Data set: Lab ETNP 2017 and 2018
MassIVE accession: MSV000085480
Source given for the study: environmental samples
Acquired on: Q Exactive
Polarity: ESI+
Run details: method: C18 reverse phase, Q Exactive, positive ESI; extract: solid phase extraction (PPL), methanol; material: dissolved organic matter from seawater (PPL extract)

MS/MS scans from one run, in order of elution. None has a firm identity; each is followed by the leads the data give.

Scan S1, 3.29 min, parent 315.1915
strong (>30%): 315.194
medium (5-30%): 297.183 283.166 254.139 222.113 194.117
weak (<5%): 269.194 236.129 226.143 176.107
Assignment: Losses from the precursor: CH4O to 283.166. Formula: undetermined. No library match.

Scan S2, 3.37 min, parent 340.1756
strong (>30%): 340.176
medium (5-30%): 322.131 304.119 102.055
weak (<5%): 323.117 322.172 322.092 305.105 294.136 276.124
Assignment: Composition C17H26NO6+; not identified further. This ion alone may not settle the call.

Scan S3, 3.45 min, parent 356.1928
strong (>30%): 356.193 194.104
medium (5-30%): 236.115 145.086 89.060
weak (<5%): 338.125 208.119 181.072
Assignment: Small ions: 145.086 C7H13O3+, 89.060 C4H9O2+. Commonly read as 89.060 (polyethylene glycol unit), though other structures fit. Formula: undetermined. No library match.

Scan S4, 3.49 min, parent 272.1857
strong (>30%): 272.186 [precursor] 204.123 [C9H18NO4+ (C5H8 lost)]
medium (5-30%): 168.102 [C9H14NO2+] 140.107 [C8H14NO+] 104.071 [C4H10NO2+] 101.060 [C5H9O2+] 98.060 [C5H8NO+] 87.044 [C4H7O2+] 86.060 [C4H8NO+]
Assignment: Best ion formula, uncertain: C14H26NO4+. Confidence 0.80.

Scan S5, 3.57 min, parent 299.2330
strong (>30%): 299.234 [precursor] 231.170 [C11H23N2O3+ (C5H8 lost)] 171.149 [C9H19N2O+] 154.123 [C9H16NO+] 114.091 [C6H12NO+]
medium (5-30%): 281.194 213.160 [C11H21N2O2+ (C5H10O lost)] 112.076 [C6H10NO+] 101.060 [C5H9O2+]
weak (<5%): 235.096
Assignment: Likely formula C16H30N2O3 ([M+H]+, ion C16H31N2O3+). Confidence 0.72.

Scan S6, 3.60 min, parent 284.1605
strong (>30%): 284.160 [precursor]
medium (5-30%): 266.151 [C13H20N3O3+ (H2O lost)] 248.141 170.093 [C7H12N3O2+]
weak (<5%): 266.102 240.171 [C12H22N3O2+ (CO2 lost)] 240.134 [C11H18N3O3+ (C2H4O lost)] 224.164 222.160 [C12H20N3O+ (CH2O3 lost)] 156.077 [C6H10N3O2+]
Assignment: Best ion formula, uncertain: C13H22N3O4+. Confidence 0.85.

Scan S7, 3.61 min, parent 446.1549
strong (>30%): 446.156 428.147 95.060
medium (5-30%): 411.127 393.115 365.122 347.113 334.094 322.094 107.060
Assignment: Small ions: 107.060 C6H7N2+, 95.060 C5H7N2+. Ranked ion formulas (unconfirmed): C21H24N3O8+ (87% of fragment height). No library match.

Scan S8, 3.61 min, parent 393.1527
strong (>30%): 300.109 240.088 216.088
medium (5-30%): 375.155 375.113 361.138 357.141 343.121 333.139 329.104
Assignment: Best ion formula, uncertain: C20H25O8+. A better scan would help confirm this.

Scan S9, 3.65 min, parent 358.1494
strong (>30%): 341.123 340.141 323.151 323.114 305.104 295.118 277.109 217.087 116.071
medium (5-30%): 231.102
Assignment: Composition C16H24NO8+; not identified further. A better scan would help confirm this.

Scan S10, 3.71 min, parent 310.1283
strong (>30%): 310.126 [precursor] 293.151 292.119 [C15H18NO5+ (H2O lost)] 278.103 [C14H16NO5+ (CH4O lost)] 264.124 [C14H18NO4+ (CH2O2 lost)] 250.180 232.097 [C13H14NO3+ (C2H6O3 lost)]
medium (5-30%): 262.130 248.128 [C14H18NO3+ (CH2O3 lost)] 246.112 [C14H16NO3+ (CH2O2 + H2O lost)]
Assignment: Likely formula C15H19NO6 ([M+H]+, ion C15H20NO6+). Confidence 0.83.

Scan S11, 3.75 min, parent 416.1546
strong (>30%): 399.122 381.163 381.113 363.147 363.106 353.123 [C17H21O8+ (CH5NO2 lost)] 335.113 [C17H19O7+ (CH7NO3 lost)] 317.138 317.107 289.107 [C16H17O5+]
Assignment: Likely formula C18H22O10 ([M+NH4]+, ion C18H26NO10+). Confidence 0.95.

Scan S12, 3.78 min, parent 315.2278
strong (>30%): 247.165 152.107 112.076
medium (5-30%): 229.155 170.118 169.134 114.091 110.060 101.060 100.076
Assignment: Losses from the precursor: C5H8 to 247.165. Ranked ion formulas (unconfirmed): C16H31N2O4+ (82% of fragment height). The first would be C16H30N2O4 as [M+H]+. Under C16H31N2O4+: fragments: 247.165 C11H23N2O4+, 229.155 C11H21N2O3+, 170.118 C9H16NO2+, 169.134 C9H17N2O+, 152.107 C9H14NO+, 114.091 C6H12NO+, 112.076 C6H10NO+, 110.060 C6H8NO+, 101.060 C5H9O2+, 100.076 C5H10NO+. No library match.

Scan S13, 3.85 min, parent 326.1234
strong (>30%): 326.124 [precursor] 308.113 [C15H18NO6+ (H2O lost)] 290.103 [C15H16NO5+ (2 H2O lost)] 276.087 [C14H14NO5+ (CH6O2 lost)] 202.086 [C12H12NO2+]
medium (5-30%): 308.150 294.097 [C14H16NO6+ (CH4O lost)] 281.101 262.108 [C14H16NO4+ (CH2O2 + H2O lost)] 232.097 [C13H14NO3+ (C2H6O4 lost)]
Assignment: Likely formula C15H19NO7 ([M+H]+, ion C15H20NO7+). Confidence 0.85.

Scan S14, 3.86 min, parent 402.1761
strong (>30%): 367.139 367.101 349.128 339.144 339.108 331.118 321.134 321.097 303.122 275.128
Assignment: Losses from the precursor: H2O + NH3 to 367.139. Ranked ion formulas (unconfirmed): C18H28NO9+ (72% of fragment height). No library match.

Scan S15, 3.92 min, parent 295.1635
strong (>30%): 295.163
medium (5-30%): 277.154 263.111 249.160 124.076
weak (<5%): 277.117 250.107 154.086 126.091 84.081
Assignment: Losses from the precursor: H2O to 277.154. Small ions: 154.086 C8H12NO2+, 126.091 C7H12NO+, 124.076 C7H10NO+, 84.081 C5H10N+. Commonly read as 84.081 (lysine or pipecolate immonium), though other structures fit. Formula: undetermined. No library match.

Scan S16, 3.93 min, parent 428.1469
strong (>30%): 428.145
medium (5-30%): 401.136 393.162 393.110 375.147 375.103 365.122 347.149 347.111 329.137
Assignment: Losses from the precursor: HCN to 401.136, H2O + NH3 to 393.110. Formula: undetermined. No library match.

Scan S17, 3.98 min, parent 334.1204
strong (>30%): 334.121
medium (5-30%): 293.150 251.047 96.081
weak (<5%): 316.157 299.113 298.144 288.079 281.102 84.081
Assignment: Probably not a sample metabolite as such: calcium adduct ion, CaC15H22N2O4+. Confidence 0.63.

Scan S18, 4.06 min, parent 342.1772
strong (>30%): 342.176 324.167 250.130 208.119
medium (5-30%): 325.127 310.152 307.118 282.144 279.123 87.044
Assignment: Losses from the precursor: H2O to 324.167, CH4O to 310.152. Small ions: 87.044 C4H7O2+. Formula: undetermined. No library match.

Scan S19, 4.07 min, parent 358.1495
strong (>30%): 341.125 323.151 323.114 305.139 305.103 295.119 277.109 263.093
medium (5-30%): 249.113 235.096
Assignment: Likely formula C16H20O8 ([M+NH4]+, ion C16H24NO8+).

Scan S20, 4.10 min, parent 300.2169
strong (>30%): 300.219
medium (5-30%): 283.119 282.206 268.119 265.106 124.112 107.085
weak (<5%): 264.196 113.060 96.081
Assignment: Losses from the precursor: H2O to 282.206, 2 H2O to 264.196. Small ions: 124.112 C8H14N+, 113.060 C6H9O2+, 107.085 C8H11+, 96.081 C6H10N+. Formula: undetermined. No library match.

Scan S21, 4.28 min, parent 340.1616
strong (>30%): 340.163 [precursor] 250.130 [C11H16N5O2+ (C3H6O3 lost)] 208.119 [C9H14N5O+]
medium (5-30%): 294.170 280.141 [C12H18N5O3+ (C2H4O2 lost)] 266.102 248.092 206.081 [C11H12NO3+]
weak (<5%): 181.072 [C7H9N4O2+] 162.091 [C10H12NO+]
Assignment: Best ion formula, uncertain: C14H22N5O5+. Confidence 0.53.

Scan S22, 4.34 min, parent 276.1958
strong (>30%): 276.196 [precursor] 230.154 [C15H20NO+ (C2H6O lost)]
medium (5-30%): 258.149
weak (<5%): 259.119 258.077 241.106 213.112 195.102 188.107 [C12H14NO+ (C5H12O lost)] 155.070
Assignment: Likely formula C17H25NO2 ([M+H]+, ion C17H26NO2+). Confidence 0.83.

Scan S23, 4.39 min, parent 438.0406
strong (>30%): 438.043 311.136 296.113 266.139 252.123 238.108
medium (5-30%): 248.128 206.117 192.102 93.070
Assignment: Small ions: 93.070 C7H9+. Formula: undetermined. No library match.

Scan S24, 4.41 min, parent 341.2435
strong (>30%): 341.248 273.181 [C13H25N2O4+ (C5H8 lost)] 215.176 [C11H23N2O2+] 147.113 [C6H15N2O2+] 114.091 [C6H12NO+]
medium (5-30%): 323.110 231.101 189.091 130.087 [C6H12NO2+] 127.075 [C7H11O2+]
Assignment: Best ion formula, uncertain: C18H33N2O4+. Confidence 0.67.

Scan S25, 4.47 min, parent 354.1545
strong (>30%): 354.155 [precursor] 337.127 [C17H21O7+ (NH3 lost)] 336.145 322.129 [C16H20NO6+ (CH4O lost)] 319.155 319.118 [C17H19O6+ (H2O + NH3 lost)] 318.135 291.123 [C16H19O5+ (CH5NO2 lost)] 276.124 180.138 [C11H18NO+]
Assignment: Composition C17H24NO7+; not identified further. Confidence 0.91.

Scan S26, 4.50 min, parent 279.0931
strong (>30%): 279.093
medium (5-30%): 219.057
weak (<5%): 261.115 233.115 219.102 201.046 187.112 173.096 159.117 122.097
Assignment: Best ion formula, uncertain: C18H16OP+. A better scan would help confirm this.

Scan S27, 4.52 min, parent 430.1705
strong (>30%): 413.140 395.130 377.165 377.119 367.139 [C18H23O8+ (CH5NO2 lost)] 349.128 [C18H21O7+ (CH7NO3 lost)] 335.113 [C17H19O7+ (C2H9NO3 lost)] 331.117 [C18H19O6+ (CH9NO4 lost)] 317.102 [C17H17O6+] 303.123 [C17H19O5+]
Assignment: Likely formula C19H24O10 ([M+NH4]+, ion C19H28NO10+). Confidence 0.97.

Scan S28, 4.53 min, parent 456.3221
strong (>30%): 456.322 [precursor]
medium (5-30%): 438.311 [C27H40N3O2+ (H2O lost)] 421.149 382.275 [C25H36NO2+ (C2H6N2O lost)] 375.144 364.264 [C25H34NO+ (C2H8N2O2 lost)] 260.201 [C17H26NO+] 147.081 [C10H11O+]
weak (<5%): 403.133 121.065 [C8H9O+]
Assignment: Likely formula C27H41N3O3 ([M+H]+, ion C27H42N3O3+). A better scan would help confirm this. Confidence 0.79.

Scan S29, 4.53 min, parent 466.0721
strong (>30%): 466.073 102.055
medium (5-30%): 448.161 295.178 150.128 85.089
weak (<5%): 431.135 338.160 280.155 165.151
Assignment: Small ions: 150.128 C10H16N+, 102.055 C4H8NO2+. Formula: undetermined. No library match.

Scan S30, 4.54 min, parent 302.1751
strong (>30%): 302.176 [precursor] 96.081 [C6H10N+]
medium (5-30%): 270.075 234.134 138.091 [C8H12NO+]
weak (<5%): 219.102 [C13H15O3+ (C5H9N lost)] 101.060
Assignment: Best ion formula, uncertain: C18H24NO3+. Confidence 0.90.

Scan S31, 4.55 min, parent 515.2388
strong (>30%): 515.240 [precursor] 246.113 [C14H16NO3+]
medium (5-30%): 497.232 469.237 263.139 [C14H19N2O3+] 228.103 [C14H14NO2+] 222.113 [C12H16NO3+] 220.134 [C13H18NO2+] 204.103 [C12H14NO2+] 161.097 [C11H13O+]
Assignment: Likely formula C27H34N2O8 ([M+H]+, ion C27H35N2O8+). Confidence 0.84.

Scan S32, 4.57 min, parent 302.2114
strong (>30%): 302.211 [precursor]
medium (5-30%): 96.081 [C6H10N+]
weak (<5%): 270.075 267.122 242.102 234.134 219.102 198.112 138.091 [C8H12NO+] 101.060 [C5H9O2+]
Assignment: Best ion formula, uncertain: C19H28NO2+. Confidence 0.55.

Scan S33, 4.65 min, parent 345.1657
strong (>30%): 200.092 [C9H14NO4+] 118.086 [C5H12NO2+] 101.060 [C5H9O2+] 86.060 [C4H8NO+]
medium (5-30%): 218.103 [C9H16NO5+] 150.039 [C4H8NO5+] 144.029 [C5H6NO4+] 132.029 [C4H6NO4+] 86.096 [C5H12N+]
weak (<5%): 172.097 [C8H14NO3+]
Assignment: Likely formula C15H24N2O7 ([M+H]+, ion C15H25N2O7+). Class: Carboxylic acids and derivatives. Confidence 0.80.

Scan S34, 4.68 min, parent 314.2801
strong (>30%): 314.280 [precursor] 198.149 [C11H20NO2+] 100.112 [C6H14N+]
medium (5-30%): 227.176 [C12H23N2O2+ (C5H13N lost)] 209.165 209.120 170.154 [C10H20NO+]
weak (<5%): 297.133 279.123 96.081 [C6H10N+]
Assignment: Likely formula C17H35N3O2 ([M+H]+, ion C17H36N3O2+). Confidence 0.86.
Possible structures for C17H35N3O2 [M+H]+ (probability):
CCCCCNC(=O)CCCCC(=O)NCCCCCCN (in silico), p=0.16
none of these, p=0.84
